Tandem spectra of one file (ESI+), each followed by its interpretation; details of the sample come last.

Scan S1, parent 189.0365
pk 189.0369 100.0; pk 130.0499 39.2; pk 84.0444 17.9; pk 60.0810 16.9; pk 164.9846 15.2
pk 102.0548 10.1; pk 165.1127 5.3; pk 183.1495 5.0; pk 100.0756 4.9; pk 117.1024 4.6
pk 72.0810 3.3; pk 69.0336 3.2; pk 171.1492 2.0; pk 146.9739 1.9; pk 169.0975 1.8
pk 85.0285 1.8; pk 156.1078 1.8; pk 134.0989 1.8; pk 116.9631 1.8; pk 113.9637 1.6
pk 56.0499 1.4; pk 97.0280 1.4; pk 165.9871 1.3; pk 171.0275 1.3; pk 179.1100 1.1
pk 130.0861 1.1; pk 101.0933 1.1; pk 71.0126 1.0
Small ions: 84.0444 C4H6NO+. Possible markers: 84.0444 (glutamate or glutamine fragment). Elutes at 0.7 min.

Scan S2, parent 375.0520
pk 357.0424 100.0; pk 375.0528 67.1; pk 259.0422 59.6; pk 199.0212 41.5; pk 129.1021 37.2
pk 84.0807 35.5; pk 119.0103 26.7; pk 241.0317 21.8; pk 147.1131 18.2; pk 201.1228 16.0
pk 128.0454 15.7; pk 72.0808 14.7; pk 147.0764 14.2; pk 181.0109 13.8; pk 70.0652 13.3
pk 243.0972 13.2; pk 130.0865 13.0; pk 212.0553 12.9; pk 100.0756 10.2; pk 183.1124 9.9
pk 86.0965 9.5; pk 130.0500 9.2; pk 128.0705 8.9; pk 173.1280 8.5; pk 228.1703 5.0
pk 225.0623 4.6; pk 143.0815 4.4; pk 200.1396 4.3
Precursor loses H2O to 357.0424, C6H8O6 to 199.0212. Small ions: 147.1131 C6H15N2O2+, 147.0764 C5H11N2O3+, 130.0865 C6H12NO2+, 130.0500 C5H8NO3+, 129.1021 C6H13N2O+, 128.0705 C6H10NO2+, 100.0756 C5H10NO+, 86.0965 C5H12N+, 84.0807 C5H10N+, 72.0808 C4H10N+, 70.0652 C4H8N+. Possible markers: 84.0807 (lysine or pipecolate immonium). Elutes at 0.7 min.

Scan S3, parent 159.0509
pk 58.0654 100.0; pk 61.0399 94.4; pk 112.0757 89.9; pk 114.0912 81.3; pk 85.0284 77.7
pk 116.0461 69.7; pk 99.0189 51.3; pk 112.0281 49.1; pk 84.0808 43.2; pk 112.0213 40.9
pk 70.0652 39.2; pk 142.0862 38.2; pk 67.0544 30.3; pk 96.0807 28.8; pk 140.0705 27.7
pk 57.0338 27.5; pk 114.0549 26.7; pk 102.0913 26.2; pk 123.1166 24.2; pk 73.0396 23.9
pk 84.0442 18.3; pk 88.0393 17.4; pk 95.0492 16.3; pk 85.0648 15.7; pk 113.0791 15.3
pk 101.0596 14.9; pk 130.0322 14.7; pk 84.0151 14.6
Tentative composition C4H7N4O3+. Elutes at 0.7 min.

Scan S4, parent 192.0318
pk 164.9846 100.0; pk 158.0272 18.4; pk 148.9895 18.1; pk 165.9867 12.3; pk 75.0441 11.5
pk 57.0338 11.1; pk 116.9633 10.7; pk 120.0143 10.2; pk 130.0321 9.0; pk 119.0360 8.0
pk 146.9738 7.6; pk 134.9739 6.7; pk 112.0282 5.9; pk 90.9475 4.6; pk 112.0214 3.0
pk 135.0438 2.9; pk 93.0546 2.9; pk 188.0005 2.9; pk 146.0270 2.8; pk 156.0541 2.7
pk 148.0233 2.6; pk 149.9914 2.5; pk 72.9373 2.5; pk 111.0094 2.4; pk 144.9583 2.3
Tentative composition C6H10NO4S+. Some main peaks are unassigned, so the spectrum may be mixed. Elutes at 0.9 min.

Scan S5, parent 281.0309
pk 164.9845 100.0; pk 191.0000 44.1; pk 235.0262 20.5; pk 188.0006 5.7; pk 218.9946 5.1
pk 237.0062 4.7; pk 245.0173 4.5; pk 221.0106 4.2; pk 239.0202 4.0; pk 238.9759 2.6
Precursor loses CH2O2 to 235.0262. Formula candidates: C12H10ClN2O4+, score 0.63. The first would be C12H9ClN2O4 as [M+H]+. Under C12H10ClN2O4+: fragment formulas: 237.0062 C10H6ClN2O3+, 235.0262 C11H8ClN2O2+, 221.0106 C10H6ClN2O2+, 191.0000 C9H4ClN2O+. Elutes at 1.0 min.

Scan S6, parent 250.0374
pk 186.0219 100.0 (C7H8NO3S+); pk 174.9755 51.4; pk 204.0325 35.6 (C7H10NO4S+); pk 175.9769 19.4; pk 158.0270 12.7 (C6H8NO2S+)
pk 200.9912 11.0; pk 140.0163 9.1 (C6H6NOS+); pk 163.9769 9.0; pk 156.9650 7.4; pk 128.0339 7.0 (C5H6NO3+)
pk 176.9747 6.9; pk 126.9541 6.6; pk 164.9843 5.7 (C4H5O5S+); pk 218.1211 5.6; pk 158.9805 5.5
pk 201.9927 5.2; pk 100.0392 4.9 (C4H6NO2+); pk 204.0081 4.3; pk 112.0217 4.0 (C5H6NS+); pk 129.9712 3.9
pk 250.0380 3.4 (C8H12NO6S+ precursor); pk 88.0394 2.3
Tentative composition C8H12NO6S+. This scan alone may not settle the call. Elutes at 0.8 min.
Ranked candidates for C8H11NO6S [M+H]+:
- 2-(2-carboxyethyl)-1,3-thiazolidine-2,4-dicarboxylic acid, O=C(O)CCC1(C(=O)O)NC(C(=O)O)CS1: 0.24
- other: 0.76

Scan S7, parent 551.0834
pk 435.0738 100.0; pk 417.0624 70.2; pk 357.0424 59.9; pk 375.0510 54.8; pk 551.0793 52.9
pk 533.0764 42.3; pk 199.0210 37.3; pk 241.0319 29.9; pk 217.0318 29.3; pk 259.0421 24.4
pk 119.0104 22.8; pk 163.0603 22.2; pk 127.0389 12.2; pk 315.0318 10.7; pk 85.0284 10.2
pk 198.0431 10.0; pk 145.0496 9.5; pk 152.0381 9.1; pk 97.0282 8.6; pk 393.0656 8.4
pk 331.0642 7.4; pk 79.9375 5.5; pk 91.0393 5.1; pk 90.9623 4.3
Small ions: 163.0603 C6H11O5+, 145.0496 C6H9O4+, 127.0389 C6H7O3+, 97.0282 C5H5O2+, 91.0393 C3H7O3+, 85.0284 C4H5O2+. Possible markers: 163.0603 (hexose oxonium). Elutes at 0.7 min.

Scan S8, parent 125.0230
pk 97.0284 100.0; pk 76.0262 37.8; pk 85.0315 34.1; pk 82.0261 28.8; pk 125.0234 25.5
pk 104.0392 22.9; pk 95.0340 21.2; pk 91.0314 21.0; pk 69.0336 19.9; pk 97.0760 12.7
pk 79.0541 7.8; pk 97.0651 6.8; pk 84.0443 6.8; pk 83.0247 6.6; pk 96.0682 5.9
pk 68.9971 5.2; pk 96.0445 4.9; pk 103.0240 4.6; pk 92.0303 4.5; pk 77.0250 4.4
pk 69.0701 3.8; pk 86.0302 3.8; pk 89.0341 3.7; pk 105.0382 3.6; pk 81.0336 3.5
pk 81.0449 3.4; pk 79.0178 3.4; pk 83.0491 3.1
Tentative composition C6H5O3+. Elutes at 0.7 min.

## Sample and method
Sample origin: Ursus arctos
Instrument: Q Exactive
Preparation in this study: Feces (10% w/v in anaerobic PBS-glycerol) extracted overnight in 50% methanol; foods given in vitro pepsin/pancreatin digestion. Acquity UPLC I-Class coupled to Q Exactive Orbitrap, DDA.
Method: LC-MS/MS, Q Exactive, DDA
Extract: 50% methanol
Material: feces
Data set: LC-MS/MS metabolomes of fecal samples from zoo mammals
